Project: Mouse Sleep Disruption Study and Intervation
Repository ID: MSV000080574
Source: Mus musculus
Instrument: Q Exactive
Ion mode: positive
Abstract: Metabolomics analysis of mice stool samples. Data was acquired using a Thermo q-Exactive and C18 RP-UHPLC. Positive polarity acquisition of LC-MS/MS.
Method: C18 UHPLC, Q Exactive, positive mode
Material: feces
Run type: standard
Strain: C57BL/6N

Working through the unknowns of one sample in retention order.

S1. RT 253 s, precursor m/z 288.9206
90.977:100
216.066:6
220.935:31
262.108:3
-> Likely inorganic or metal-containing ion.

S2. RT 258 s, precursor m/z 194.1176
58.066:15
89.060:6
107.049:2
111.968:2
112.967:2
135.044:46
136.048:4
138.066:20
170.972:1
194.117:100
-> [M]+ of C11H16NO2; best candidate, uncertain: (4-carboxyphenyl)methyl-trimethylazanium, C[N+](C)(C)Cc1ccc(C(=O)O)cc1.
Structure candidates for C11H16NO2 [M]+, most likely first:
- (4-carboxyphenyl)methyl-trimethylazanium, C[N+](C)(C)Cc1ccc(C(=O)O)cc1: 0.54
- (3-carboxyphenyl)methyl-trimethylazanium, C[N+](C)(C)Cc1cccc(C(=O)O)c1: 0.06
- other: 0.40
Assigned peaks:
- 58.066 C3H8N+
- 135.044 C8H7O2+
- 194.117 precursor

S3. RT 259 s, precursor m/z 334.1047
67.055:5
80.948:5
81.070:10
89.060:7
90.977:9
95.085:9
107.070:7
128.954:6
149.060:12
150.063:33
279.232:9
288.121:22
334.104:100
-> Ion formula probably C18H17NNaO4+. Another ion of the same compound would help confirm this.

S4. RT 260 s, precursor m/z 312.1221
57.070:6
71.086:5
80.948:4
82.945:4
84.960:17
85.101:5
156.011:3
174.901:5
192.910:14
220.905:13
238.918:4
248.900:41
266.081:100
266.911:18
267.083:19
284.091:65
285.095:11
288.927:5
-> Ion C18H18NO4+, likely [M+H]+ of C18H17NO4; structure open. This scan alone may not settle the call.
Assigned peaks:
- 57.070 C4H9+
- 71.086 C5H11+
- 266.081 C16H12NO3+
- 284.091 C16H14NO4+

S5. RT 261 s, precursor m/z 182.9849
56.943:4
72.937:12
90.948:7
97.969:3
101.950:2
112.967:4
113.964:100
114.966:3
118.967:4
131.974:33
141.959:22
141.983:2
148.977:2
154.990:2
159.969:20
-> Likely inorganic or metal-containing ion.

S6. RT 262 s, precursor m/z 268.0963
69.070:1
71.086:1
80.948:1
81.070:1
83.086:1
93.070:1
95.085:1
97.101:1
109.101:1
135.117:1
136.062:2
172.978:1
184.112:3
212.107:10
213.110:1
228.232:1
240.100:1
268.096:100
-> Ion formula probably C16H14NO3+.
Structure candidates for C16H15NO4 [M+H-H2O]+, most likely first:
- Coumarin 343, O=C(O)c1cc2cc3c4c(c2oc1=O)CCCN4CCC3: 0.30
- other: 0.70
Assigned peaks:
- 81.070 C6H9+
- 93.070 C7H9+
- 184.112 C13H14N+
- 212.107 C14H14NO+
- 240.100 C15H14NO2+
- 268.096 precursor

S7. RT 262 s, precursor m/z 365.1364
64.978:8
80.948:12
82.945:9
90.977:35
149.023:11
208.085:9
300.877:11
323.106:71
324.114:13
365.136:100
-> Ion formula probably C20H22NaO5+. This scan alone may not settle the call. Much of the strong signal is not assigned to this ion.

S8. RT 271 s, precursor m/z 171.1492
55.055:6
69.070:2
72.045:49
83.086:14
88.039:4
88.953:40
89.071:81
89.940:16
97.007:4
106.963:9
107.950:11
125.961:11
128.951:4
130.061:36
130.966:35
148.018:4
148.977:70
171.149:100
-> Likely 3-Cyclohexyl-1,1-dimethylurea, CN(C)C(=O)NC1CCCCC1 (C9H18N2O, [M+H]+).

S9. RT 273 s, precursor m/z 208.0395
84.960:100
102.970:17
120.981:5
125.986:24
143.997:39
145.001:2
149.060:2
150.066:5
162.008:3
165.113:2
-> Likely calcium adduct ion: CaC7H10N3O2+.

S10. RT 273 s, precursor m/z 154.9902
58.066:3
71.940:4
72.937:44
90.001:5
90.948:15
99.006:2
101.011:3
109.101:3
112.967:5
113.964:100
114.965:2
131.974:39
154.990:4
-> Likely inorganic or metal-containing ion.

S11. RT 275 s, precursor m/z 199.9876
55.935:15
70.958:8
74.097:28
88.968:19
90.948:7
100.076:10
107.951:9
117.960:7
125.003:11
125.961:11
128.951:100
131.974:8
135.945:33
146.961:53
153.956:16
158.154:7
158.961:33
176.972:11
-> Likely inorganic or metal-containing ion.

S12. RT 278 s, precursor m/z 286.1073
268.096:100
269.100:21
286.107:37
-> Likely Coumarin 343, O=C(O)c1cc2cc3c4c(c2oc1=O)CCCN4CCC3 (C16H15NO4, [M+H]+). Class: Coumarins and derivatives.
Structure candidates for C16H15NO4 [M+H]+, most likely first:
- Coumarin 343, O=C(O)c1cc2cc3c4c(c2oc1=O)CCCN4CCC3: 0.82
- other: 0.18
Assigned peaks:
- 268.096 C16H14NO3+
- 286.107 precursor

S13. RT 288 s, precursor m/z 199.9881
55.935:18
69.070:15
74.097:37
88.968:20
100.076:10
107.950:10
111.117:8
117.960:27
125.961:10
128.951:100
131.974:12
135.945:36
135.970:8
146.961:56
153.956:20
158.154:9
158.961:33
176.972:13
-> Likely inorganic or metal-containing ion.

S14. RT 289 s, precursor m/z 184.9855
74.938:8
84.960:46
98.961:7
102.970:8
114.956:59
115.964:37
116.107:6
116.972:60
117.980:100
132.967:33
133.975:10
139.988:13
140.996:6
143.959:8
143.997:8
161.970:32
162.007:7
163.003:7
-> Likely inorganic or metal-containing ion.

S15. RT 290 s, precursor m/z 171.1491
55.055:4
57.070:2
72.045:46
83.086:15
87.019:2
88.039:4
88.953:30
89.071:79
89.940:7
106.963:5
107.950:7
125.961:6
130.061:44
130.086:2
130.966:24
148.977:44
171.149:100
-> Likely 3-Cyclohexyl-1,1-dimethylurea, CN(C)C(=O)NC1CCCCC1 (C9H18N2O, [M+H]+).

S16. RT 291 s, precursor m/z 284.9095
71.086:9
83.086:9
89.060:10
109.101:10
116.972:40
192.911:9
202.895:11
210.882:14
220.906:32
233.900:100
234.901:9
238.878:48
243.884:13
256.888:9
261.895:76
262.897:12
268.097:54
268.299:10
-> Likely inorganic or metal-containing ion.

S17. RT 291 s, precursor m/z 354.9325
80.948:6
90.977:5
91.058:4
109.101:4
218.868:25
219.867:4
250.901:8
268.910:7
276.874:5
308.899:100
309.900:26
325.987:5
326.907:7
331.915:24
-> Likely inorganic or metal-containing ion.

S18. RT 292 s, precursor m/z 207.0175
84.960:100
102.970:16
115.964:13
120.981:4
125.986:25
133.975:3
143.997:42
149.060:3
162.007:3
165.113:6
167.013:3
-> Likely inorganic or metal-containing ion.

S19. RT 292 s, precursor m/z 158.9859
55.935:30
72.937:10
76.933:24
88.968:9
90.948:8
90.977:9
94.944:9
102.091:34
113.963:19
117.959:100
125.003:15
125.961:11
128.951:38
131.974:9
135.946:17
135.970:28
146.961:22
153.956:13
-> Likely inorganic or metal-containing ion.

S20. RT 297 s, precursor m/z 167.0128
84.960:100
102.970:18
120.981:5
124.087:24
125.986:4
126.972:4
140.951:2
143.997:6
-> Likely calcium adduct ion: CaC5H7N2O2+.

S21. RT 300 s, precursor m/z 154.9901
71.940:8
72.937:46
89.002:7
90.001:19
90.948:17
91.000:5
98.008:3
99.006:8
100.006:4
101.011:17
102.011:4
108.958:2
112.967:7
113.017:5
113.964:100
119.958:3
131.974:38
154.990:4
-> Likely iron adduct ion: FeC4H7N2O+.

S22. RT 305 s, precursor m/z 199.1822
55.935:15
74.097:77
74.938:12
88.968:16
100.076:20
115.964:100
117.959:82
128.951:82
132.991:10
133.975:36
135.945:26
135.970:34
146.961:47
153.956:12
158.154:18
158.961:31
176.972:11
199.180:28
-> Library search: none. No confident formula.
